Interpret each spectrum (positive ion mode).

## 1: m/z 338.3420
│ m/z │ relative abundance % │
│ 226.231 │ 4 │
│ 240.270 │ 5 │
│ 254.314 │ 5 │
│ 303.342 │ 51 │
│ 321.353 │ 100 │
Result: Tentative composition C22H44NO+. A better scan would help confirm this. Some main peaks are unassigned, so the spectrum may be mixed. Eluted at 14.0 min.

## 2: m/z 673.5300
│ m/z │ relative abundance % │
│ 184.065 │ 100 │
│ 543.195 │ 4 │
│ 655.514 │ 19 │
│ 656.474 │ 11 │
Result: Probably SM 32:2;O2, C37H73N2O6P, as [M+H]+. A better scan would help confirm this. Eluted at 14.1 min.

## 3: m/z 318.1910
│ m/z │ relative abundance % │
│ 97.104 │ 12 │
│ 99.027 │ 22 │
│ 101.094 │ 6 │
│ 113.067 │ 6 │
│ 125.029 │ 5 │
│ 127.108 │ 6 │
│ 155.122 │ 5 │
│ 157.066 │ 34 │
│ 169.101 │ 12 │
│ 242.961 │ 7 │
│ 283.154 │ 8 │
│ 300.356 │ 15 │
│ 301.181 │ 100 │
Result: The ion is C15H28NO6+. A better scan would help confirm this. Some main peaks are unassigned, so the spectrum may be mixed. Eluted at 12.2 min.

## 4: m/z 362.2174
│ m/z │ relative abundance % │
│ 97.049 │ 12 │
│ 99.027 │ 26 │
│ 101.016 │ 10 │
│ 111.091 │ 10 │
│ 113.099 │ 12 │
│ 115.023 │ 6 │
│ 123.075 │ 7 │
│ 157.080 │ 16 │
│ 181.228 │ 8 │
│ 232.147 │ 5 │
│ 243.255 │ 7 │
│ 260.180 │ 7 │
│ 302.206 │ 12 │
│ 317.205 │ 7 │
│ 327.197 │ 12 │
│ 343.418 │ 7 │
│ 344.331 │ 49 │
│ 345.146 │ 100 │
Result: The ion is C17H32NO7+. A better scan would help confirm this. Eluted at 13.8 min.

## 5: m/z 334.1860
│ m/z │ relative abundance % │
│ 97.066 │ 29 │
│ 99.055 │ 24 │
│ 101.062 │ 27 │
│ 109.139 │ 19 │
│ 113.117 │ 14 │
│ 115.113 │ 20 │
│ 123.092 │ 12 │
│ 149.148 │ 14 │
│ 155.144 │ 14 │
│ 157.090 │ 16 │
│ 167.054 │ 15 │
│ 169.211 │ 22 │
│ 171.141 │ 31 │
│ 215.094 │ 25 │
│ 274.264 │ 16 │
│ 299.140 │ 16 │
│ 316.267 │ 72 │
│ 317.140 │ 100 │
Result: The ion is C15H28NO7+. A better scan would help confirm this. Eluted at 12.5 min.

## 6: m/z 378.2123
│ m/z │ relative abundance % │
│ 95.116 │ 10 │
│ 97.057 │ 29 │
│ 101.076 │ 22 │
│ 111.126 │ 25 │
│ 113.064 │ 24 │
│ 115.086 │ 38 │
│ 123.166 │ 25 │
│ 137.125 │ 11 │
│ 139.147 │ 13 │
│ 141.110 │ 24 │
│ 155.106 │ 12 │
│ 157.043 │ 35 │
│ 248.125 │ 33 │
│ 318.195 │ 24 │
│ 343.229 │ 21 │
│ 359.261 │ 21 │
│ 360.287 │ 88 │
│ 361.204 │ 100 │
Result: Tentative composition C17H32NO8+. A better scan would help confirm this. Eluted at 12.3 min.

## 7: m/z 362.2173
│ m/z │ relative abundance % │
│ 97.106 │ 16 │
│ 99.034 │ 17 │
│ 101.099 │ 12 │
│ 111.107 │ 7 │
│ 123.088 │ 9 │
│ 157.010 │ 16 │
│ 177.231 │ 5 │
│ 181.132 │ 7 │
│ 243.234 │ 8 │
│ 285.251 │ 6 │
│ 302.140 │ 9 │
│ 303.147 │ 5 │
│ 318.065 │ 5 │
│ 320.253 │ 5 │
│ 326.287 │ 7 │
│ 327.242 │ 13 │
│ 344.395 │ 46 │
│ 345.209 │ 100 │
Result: The ion is C17H32NO7+. A better scan would help confirm this. Eluted at 12.4 min.

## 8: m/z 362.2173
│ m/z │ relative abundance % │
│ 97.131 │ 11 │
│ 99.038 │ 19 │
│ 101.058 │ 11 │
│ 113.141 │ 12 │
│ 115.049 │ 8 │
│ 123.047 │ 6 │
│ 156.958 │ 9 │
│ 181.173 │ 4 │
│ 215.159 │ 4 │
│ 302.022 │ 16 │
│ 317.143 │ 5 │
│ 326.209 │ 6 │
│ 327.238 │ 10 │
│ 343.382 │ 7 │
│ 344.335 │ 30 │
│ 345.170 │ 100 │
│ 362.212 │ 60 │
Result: The ion is C17H32NO7+. A better scan would help confirm this. Eluted at 12.0 min.

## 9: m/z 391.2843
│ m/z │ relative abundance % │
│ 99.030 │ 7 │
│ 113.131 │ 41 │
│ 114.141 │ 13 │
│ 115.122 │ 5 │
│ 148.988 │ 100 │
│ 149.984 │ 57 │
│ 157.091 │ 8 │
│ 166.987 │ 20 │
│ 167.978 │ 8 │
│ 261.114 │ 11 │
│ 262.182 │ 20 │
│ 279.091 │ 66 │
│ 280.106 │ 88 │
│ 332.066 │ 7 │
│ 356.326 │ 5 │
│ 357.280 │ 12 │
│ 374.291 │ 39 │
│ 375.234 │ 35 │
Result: Tentative composition C24H39O4+. A better scan would help confirm this. Some main peaks are unassigned, so the spectrum may be mixed. Eluted at 12.5 min.

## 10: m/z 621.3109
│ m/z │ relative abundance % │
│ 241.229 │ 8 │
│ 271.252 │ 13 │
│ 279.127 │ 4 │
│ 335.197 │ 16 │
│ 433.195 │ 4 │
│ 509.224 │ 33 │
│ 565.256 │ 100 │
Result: The ion is C33H51O7P2+. A better scan would help confirm this. Some main peaks are unassigned, so the spectrum may be mixed. Eluted at 12.2 min.

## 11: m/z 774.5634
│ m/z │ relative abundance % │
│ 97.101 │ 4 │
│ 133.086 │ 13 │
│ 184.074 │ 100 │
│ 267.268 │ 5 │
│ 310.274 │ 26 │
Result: The ion is C42H81NO9P+. Class: Glycerophospholipids. Eluted at 13.0 min.
Assigned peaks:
  97.101 C7H13+
  184.074 C5H15NO4P+
  267.268 C18H35O+
  310.274 C19H36NO2+

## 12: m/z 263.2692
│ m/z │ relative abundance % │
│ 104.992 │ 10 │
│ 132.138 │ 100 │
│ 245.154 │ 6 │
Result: Tentative composition C14H35N2O2+. Eluted at 13.3 min.
Assigned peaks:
  132.138 C7H18NO+

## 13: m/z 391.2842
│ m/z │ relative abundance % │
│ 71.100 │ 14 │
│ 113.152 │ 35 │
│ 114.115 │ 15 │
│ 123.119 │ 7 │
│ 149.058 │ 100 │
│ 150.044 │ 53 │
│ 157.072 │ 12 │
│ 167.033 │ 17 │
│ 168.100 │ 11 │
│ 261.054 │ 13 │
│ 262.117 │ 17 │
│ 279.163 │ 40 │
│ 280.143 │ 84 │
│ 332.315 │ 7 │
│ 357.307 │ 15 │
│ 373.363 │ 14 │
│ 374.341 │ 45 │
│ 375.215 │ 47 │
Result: Tentative composition C24H39O4+. Some main peaks are unassigned, so the spectrum may be mixed. Eluted at 14.2 min.

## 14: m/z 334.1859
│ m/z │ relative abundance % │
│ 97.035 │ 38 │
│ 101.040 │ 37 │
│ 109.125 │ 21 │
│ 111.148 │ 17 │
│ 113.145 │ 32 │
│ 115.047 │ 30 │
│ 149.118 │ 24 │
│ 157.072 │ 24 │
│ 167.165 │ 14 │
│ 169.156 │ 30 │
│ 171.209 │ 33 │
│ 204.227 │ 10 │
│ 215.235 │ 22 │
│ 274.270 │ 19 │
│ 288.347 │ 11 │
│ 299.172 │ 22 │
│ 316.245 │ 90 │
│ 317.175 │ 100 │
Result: The ion is C15H28NO7+. A better scan would help confirm this. Eluted at 12.1 min.

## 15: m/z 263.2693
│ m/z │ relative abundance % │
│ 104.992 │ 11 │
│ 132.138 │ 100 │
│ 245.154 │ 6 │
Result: Tentative composition C14H35N2O2+. Eluted at 14.2 min.
Assigned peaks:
  132.138 C7H18NO+

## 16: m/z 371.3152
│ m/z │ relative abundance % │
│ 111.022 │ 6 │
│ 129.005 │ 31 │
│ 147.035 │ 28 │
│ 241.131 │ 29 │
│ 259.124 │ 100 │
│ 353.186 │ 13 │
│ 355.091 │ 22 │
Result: The ion is C22H43O4+. A better scan would help confirm this. Some main peaks are unassigned, so the spectrum may be mixed. Eluted at 12.0 min.

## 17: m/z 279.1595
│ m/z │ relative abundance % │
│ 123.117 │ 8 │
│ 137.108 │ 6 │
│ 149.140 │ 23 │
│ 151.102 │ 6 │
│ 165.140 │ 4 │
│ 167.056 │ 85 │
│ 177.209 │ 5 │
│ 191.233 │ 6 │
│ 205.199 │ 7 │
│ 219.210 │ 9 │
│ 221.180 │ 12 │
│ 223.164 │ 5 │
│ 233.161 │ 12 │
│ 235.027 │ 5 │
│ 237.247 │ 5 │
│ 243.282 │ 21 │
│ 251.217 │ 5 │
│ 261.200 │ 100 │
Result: By mass alone: 149.140 C5H17N4O+, 137.108 C8H13N2+, 123.117 C9H15+. No formula scored well. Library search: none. Eluted at 11.9 min.

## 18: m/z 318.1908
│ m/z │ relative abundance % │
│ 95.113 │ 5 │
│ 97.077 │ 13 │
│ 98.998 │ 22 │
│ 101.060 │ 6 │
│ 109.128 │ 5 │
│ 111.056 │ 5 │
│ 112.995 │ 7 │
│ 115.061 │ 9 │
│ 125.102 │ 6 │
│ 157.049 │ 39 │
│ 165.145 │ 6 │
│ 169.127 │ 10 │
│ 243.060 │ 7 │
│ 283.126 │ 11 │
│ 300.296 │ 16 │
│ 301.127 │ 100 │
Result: The ion is C15H28NO6+. A better scan would help confirm this. Some main peaks are unassigned, so the spectrum may be mixed. Eluted at 13.7 min.

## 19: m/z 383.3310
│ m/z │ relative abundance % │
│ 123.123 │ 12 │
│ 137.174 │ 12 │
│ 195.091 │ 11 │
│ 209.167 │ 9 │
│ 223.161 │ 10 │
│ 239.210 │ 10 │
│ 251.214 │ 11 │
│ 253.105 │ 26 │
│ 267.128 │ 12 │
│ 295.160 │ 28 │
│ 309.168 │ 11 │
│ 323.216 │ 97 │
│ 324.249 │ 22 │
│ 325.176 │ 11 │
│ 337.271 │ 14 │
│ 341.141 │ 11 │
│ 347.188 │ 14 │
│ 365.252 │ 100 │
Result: Tentative composition C27H43O+. A better scan would help confirm this. Eluted at 11.7 min.

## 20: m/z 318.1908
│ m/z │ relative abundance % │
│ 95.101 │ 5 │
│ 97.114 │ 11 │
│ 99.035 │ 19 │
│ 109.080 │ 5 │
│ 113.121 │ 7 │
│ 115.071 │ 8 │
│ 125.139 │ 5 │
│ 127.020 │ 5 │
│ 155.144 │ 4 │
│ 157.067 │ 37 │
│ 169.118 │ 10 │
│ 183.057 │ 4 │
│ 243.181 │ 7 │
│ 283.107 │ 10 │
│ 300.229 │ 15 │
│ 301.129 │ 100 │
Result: The ion is C15H28NO6+. A better scan would help confirm this. Some main peaks are unassigned, so the spectrum may be mixed. Eluted at 12.7 min.

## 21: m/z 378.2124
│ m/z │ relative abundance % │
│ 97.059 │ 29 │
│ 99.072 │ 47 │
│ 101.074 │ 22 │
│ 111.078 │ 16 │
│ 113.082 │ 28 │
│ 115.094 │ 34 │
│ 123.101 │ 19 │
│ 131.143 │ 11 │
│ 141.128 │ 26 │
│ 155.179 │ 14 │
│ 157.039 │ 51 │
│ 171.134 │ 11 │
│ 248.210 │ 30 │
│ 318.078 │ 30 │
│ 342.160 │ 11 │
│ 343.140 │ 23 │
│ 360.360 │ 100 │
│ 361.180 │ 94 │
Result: By mass alone: 155.179 C11H23+, 141.128 C9H17O+, 131.143 C8H19O+, 113.082 C4H9N4+. No formula scored well. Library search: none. Eluted at 13.1 min.

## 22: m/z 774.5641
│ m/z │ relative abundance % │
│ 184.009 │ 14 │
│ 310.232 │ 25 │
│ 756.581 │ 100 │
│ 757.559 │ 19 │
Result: Tentative composition C42H81NO9P+. Some main peaks are unassigned, so the spectrum may be mixed. Eluted at 12.6 min.

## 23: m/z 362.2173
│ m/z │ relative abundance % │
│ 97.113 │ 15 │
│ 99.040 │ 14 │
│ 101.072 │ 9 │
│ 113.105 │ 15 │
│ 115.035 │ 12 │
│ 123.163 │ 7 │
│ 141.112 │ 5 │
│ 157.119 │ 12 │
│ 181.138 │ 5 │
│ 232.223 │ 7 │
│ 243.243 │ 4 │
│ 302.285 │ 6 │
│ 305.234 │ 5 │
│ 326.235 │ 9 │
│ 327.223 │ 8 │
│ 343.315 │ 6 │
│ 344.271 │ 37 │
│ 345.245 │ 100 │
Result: The ion is C17H32NO7+. A better scan would help confirm this. Eluted at 12.9 min.

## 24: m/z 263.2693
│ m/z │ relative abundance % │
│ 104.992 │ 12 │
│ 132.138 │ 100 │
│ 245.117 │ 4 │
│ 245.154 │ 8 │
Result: Tentative composition C14H35N2O2+. Eluted at 12.2 min.
Assigned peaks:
  132.138 C7H18NO+

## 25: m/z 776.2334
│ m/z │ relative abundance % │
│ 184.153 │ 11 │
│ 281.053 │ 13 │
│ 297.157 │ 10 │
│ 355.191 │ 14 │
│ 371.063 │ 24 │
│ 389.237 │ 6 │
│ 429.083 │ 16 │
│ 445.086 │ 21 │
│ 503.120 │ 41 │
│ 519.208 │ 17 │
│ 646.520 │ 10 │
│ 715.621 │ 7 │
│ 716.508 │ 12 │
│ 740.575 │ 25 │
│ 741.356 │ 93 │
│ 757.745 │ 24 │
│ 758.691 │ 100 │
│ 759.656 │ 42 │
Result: Likely siloxane background ion. A better scan would help confirm this. Eluted at 14.0 min.

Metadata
Sample origin: Homo sapiens
Instrument: LTQ Velos ETD
Run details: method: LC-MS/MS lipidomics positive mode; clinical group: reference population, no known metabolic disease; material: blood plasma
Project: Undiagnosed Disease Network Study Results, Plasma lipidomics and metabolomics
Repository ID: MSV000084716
